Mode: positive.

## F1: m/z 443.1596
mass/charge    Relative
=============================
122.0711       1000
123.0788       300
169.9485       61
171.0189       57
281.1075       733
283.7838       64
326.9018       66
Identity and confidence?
Tentative composition C18H27N4O7S+. (p = 0.67). tR 1.8 min.
Peak assignments: 281.1075 C14H19NO3S+•; 123.0788 C6H9N3+•; 122.0711 C6H8N3+
Candidates for C18H26N4O7S [M+H]+, with the chance of each: Cc1ncc(Cn2c(C)c(CCOC3OC(CO)C(O)C(O)C3O)sc2=O)c(N)n1 (in silico) 17%; something else 83%

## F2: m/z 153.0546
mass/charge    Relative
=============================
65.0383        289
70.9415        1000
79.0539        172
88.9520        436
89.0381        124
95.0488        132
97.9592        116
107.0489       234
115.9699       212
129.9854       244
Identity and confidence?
C8H9O3+; most likely C8H8O3 as [M+H]+. No structure assigned. Much of the strong signal is not assigned to this ion. tR 1.4 min.

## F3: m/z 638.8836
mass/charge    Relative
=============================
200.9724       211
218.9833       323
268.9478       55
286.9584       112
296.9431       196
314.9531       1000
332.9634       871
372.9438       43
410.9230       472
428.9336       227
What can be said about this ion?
Likely inorganic or metal-containing ion. (p = 0.80). tR 0.7 min.

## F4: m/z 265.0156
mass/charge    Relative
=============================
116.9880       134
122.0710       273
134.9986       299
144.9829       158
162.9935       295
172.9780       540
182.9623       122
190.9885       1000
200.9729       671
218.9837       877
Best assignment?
Unassigned. tR 0.7 min.

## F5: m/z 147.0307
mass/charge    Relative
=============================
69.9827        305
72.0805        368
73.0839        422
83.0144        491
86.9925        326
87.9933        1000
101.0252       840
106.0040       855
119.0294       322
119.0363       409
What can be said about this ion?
Precursor loses CO to 119.0363, CH2O2 to 101.0252, CH2O2 + H2O to 83.0144. tR 0.7 min.

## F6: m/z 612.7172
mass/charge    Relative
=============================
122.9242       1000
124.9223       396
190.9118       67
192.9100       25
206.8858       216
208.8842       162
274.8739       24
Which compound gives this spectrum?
Likely inorganic or metal-containing ion. (p = 0.80). tR 0.8 min.

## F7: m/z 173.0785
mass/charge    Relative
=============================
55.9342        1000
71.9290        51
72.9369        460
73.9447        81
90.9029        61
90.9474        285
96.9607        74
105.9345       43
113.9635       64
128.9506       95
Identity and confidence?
Likely inorganic or metal-containing ion. (p = 0.80). tR 1.4 min.

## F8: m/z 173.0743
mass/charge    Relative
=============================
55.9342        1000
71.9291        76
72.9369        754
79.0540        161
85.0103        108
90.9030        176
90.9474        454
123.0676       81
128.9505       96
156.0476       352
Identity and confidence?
Precursor loses NH3 to 156.0476. By mass alone: 79.0540 C6H7+. tR 0.9 min.

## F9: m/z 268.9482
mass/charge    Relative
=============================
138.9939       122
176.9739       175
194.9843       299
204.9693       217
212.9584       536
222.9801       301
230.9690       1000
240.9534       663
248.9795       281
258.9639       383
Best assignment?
Likely inorganic or metal-containing ion. (p = 0.80). tR 0.7 min.

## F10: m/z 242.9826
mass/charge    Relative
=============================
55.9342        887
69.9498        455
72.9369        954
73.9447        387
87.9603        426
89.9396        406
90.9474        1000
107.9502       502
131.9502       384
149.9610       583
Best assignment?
Likely inorganic or metal-containing ion. (p = 0.80). tR 1.0 min.

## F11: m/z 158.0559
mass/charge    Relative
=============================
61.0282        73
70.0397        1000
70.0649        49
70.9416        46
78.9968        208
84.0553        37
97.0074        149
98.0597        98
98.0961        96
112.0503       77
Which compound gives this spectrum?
C5H8N3O3+; most likely C5H7N3O3 as [M+H]+. No structure assigned. (p = 0.88). tR 1.0 min.
Peak assignments: 112.0503 C4H6N3O+; 70.0649 C4H8N+; 61.0282 C2H5O2+

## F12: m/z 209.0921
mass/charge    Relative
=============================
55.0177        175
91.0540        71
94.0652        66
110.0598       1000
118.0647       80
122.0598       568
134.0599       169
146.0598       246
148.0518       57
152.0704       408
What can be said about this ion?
C10H13N2O3+; most likely C10H12N2O3 as [M+H]+. No structure assigned. (p = 0.88). tR 1.3 min.
Peak assignments: 152.0704 C8H10NO2+; 146.0598 C9H8NO+; 134.0599 C8H8NO+; 122.0598 C7H8NO+; 118.0647 C8H8N+; 110.0598 C6H8NO+; 94.0652 C6H8N+; 91.0540 C7H7+; 55.0177 C3H3O+

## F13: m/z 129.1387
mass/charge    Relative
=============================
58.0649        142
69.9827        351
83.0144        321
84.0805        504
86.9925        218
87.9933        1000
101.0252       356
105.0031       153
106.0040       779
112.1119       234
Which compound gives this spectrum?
C7H17N2+; most likely C7H16N2 as [M+H]+. No structure assigned. Much of the strong signal is not assigned to this ion. tR 0.7 min.

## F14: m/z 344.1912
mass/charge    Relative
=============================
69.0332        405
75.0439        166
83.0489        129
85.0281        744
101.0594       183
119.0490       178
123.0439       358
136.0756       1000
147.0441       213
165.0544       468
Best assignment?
By mass alone: 136.0756 C8H10NO+, 123.0439 C7H7O2+, 101.0594 C5H9O2+, 85.0281 C4H5O2+, 83.0489 C5H7O+, 75.0439 C3H7O2+, 69.0332 C4H5O+. tR 0.9 min.

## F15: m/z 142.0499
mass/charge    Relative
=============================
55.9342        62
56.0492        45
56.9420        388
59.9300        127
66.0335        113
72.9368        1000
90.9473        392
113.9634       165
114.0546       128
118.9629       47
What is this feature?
The ion is C6H8NO3+. Possibly formed in the source. Much of the strong signal is not assigned to this ion. tR 1.2 min.

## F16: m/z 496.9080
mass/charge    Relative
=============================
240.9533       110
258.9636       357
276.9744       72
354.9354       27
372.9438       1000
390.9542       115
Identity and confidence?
Likely inorganic or metal-containing ion. (p = 0.80). tR 0.7 min.

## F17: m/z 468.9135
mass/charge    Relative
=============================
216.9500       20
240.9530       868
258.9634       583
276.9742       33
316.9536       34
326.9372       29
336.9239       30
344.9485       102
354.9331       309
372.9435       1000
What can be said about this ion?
Likely inorganic or metal-containing ion. (p = 0.80). tR 0.7 min.

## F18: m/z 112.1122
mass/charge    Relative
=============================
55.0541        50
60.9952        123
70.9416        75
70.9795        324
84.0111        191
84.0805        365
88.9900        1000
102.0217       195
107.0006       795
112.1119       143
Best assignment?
Tentative composition C7H14N+. Another ion of the same compound would help confirm this. Much of the strong signal is not assigned to this ion. tR 0.7 min.

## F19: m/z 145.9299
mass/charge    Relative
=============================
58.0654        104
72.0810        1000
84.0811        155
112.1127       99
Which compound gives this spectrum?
Unassigned. tR 0.7 min.

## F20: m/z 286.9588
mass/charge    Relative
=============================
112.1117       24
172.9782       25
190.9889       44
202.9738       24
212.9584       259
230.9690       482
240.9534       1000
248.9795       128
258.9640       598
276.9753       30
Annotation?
Likely inorganic or metal-containing ion. (p = 0.80). tR 0.7 min.

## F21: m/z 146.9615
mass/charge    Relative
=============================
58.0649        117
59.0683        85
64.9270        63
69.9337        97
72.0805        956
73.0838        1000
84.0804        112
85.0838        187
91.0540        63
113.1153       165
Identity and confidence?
Unassigned. tR 0.7 min.

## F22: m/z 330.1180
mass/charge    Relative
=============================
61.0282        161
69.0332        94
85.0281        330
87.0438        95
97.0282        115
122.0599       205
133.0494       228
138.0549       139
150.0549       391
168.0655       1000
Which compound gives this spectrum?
[M+H]+ of C14H19NO8; a weak lead is Lithospermoside, N#CC=C1C=CC(O)C(O)C1OC1OC(CO)C(O)C(O)C1O or something close to it. (p = 0.56). tR 0.9 min.
Peak assignments: 168.0655 C8H10NO3+; 150.0549 C8H8NO2+; 138.0549 C7H8NO2+; 133.0494 C5H9O4+; 122.0599 C7H8NO+; 97.0282 C5H5O2+; 87.0438 C4H7O2+; 85.0281 C4H5O2+; 69.0332 C4H5O+; 61.0282 C2H5O2+
Candidates for C14H19NO8 [M+H]+, with the chance of each: Lithospermoside, N#CC=C1C=CC(O)C(O)C1OC1OC(CO)C(O)C(O)C1O 48%; something else 52%

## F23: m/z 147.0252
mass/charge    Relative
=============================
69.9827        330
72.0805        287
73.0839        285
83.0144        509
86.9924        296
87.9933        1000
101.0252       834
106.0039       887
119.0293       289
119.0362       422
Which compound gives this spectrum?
Precursor loses CO to 119.0293. tR 0.7 min.

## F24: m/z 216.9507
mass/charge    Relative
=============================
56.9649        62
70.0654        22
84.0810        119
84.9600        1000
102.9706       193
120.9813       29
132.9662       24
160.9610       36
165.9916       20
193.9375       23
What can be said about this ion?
Likely inorganic or metal-containing ion. (p = 0.80). tR 0.7 min.

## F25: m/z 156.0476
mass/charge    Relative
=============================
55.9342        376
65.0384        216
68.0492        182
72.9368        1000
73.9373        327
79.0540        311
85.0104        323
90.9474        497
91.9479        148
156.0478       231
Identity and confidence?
By mass alone: 79.0540 C6H7+, 68.0492 C4H6N+, 65.0384 C5H5+. tR 0.9 min.

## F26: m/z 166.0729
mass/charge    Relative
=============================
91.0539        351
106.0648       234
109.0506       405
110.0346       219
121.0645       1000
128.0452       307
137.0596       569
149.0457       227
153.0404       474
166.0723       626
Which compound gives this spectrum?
Tentative composition C6H8N5O+. This scan alone may not settle the call. tR 1.0 min.

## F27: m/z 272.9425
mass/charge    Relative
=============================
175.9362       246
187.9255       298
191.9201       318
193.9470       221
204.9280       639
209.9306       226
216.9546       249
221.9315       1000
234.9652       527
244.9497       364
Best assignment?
Likely inorganic or metal-containing ion. (p = 0.80). tR 0.7 min.

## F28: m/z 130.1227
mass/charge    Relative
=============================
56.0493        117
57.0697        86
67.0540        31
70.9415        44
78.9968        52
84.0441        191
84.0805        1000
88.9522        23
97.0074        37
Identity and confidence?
C7H16NO+; most likely C7H15NO as [M+H]+. No structure assigned. (p = 0.87). tR 1.0 min.
Peak assignments: 84.0805 C5H10N+; 57.0697 C4H9+; 56.0493 C3H6N+

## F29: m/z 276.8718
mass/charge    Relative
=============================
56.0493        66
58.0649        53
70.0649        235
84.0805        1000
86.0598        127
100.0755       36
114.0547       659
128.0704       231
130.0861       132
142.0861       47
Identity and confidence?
By mass alone: 70.0649 C4H8N+, 58.0649 C3H8N+, 56.0493 C3H6N+. tR 0.8 min.

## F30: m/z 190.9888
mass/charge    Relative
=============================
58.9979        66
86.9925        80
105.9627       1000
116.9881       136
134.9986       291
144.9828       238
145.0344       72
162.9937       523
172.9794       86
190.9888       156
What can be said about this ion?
Precursor loses CO to 162.9937, CH2O2 to 144.9828, C2H2O3 to 116.9881. tR 0.7 min.

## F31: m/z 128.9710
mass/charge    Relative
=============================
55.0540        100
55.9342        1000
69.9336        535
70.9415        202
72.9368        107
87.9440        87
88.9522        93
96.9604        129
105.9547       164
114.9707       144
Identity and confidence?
Likely inorganic or metal-containing ion. (p = 0.80). tR 1.5 min.

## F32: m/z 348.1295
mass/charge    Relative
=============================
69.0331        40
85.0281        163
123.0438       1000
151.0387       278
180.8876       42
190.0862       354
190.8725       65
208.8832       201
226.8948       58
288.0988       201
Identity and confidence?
Ranked ion formulas (unconfirmed): C14H22NO9+ 0.60. Under C14H22NO9+: main product ions: 190.0862 C11H12NO2+, 151.0387 C8H7O3+, 123.0438 C7H7O2+, 85.0281 C4H5O2+, 69.0331 C4H5O+. tR 1.2 min.

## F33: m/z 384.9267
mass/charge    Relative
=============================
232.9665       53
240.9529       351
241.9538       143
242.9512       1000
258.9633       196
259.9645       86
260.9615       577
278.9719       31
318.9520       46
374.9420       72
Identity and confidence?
Likely inorganic or metal-containing ion. (p = 0.80). tR 0.7 min.

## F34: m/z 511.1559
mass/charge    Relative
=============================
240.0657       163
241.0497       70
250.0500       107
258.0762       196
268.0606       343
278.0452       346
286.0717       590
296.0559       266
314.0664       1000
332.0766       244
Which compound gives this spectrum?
Tentative composition C22H27N2O12+. (p = 0.60). tR 1.5 min.
Peak assignments: 332.0766 C16H14NO7+; 314.0664 C16H12NO6+; 286.0717 C15H12NO5+; 268.0606 C15H10NO4+; 258.0762 C14H12NO4+; 250.0500 C15H8NO3+; 241.0497 C14H9O4+; 240.0657 C14H10NO3+

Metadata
Sample origin: Piper
Mass spectrometer: Orbitrap ID-X
Preparation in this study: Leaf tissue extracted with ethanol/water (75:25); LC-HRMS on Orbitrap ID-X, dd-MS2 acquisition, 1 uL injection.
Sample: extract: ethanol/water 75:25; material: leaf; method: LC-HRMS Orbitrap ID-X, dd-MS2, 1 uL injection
Title: Piper Plants LC-HRMS Screening
